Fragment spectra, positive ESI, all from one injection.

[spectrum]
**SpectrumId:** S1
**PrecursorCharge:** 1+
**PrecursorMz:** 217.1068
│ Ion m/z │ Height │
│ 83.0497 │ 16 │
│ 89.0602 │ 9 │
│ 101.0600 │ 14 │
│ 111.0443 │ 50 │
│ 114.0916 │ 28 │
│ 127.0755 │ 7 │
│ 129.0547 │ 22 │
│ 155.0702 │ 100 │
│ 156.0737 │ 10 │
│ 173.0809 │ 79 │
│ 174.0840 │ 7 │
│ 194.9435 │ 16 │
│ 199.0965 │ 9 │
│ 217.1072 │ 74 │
Tentatively Lactone G (AA-DEG), O=C1CCCCC(=O)OCCOCCO1 (C10H16O5, [M+H]+). Estimated probability 0.62. RT 1.2 min.
Peaks:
- 199.0965 C10H15O4+ (loss of H2O)
- 129.0547 C6H9O3+ (loss of C4H8O2)
- 127.0755 C7H11O2+ (loss of C3H6O3)
- 111.0443 C6H7O2+
- 101.0600 C5H9O2+
- 89.0602 C4H9O2+
- 83.0497 C5H7O+
Ranked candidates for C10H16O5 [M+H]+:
- Lactone G (AA-DEG), O=C1CCCCC(=O)OCCOCCO1 (62%)
- something else (38%)

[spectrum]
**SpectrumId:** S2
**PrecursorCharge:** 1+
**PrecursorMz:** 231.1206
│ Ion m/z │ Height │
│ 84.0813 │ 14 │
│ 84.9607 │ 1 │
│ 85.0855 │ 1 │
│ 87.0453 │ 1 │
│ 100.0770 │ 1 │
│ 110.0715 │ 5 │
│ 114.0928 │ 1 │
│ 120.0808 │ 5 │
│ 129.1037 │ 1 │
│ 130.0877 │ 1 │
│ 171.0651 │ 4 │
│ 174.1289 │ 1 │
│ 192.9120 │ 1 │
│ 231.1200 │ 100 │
By mass alone: 120.0808 C8H10N+, 84.0813 C5H10N+. Often a marker: 120.0808 (phenylalanine immonium), 84.0813 (lysine or pipecolate immonium); isomers are possible. RT 1.3 min.

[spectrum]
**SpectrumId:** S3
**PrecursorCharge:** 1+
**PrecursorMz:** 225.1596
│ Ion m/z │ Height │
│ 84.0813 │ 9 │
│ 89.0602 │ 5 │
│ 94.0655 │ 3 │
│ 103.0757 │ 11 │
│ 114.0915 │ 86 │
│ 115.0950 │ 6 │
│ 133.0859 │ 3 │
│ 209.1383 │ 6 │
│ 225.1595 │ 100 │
Ion formula probably C12H21N2O2+. Estimated probability 0.68. RT 1.3 min.
Peaks:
- 225.1595 C12H21N2O2+ precursor
- 114.0915 C6H12NO+
- 103.0757 C5H11O2+
- 84.0813 C5H10N+

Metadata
Sample origin: Homo sapiens
MS platform: Q Exactive
Preparation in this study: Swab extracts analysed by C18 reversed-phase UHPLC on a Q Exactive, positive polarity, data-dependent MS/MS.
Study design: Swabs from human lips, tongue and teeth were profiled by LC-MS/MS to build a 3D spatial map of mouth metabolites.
Material: mouth swab
Method: C18 RP-UHPLC, Q Exactive, positive mode
Study: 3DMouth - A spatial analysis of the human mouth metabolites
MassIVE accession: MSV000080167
